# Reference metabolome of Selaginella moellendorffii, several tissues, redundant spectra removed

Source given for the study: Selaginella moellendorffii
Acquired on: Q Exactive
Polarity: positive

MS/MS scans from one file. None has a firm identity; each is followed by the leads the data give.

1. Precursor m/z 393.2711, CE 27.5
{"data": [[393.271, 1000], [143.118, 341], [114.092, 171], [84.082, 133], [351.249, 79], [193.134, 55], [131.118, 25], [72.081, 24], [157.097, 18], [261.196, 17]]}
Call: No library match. No confident formula. Fragments with one fitting formula: 157.097 C7H13N2O2+, 143.118 C7H15N2O+, 131.118 C6H15N2O+, 114.092 C6H12NO+, 72.081 C4H10N+.

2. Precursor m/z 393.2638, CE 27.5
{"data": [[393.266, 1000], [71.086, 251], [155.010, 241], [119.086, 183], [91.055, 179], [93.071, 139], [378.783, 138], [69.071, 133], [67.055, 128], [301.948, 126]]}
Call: A weak lead: MG 20:5;O, C23H36O5, [M+H]+. Confidence 0.58.
Peak assignments: 393.266 C23H37O5+ precursor; 119.086 C9H11+; 93.071 C7H9+; 91.055 C7H7+; 71.086 C5H11+; 69.071 C5H9+; 67.055 C5H7+

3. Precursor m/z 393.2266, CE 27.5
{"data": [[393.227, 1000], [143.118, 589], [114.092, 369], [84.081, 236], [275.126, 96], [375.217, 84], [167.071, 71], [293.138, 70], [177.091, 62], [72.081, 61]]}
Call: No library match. No confident formula. Losses from the precursor: H2O to 375.217. Fragments with one fitting formula: 143.118 C7H15N2O+, 114.092 C6H12NO+, 84.081 C5H10N+, 72.081 C4H10N+.
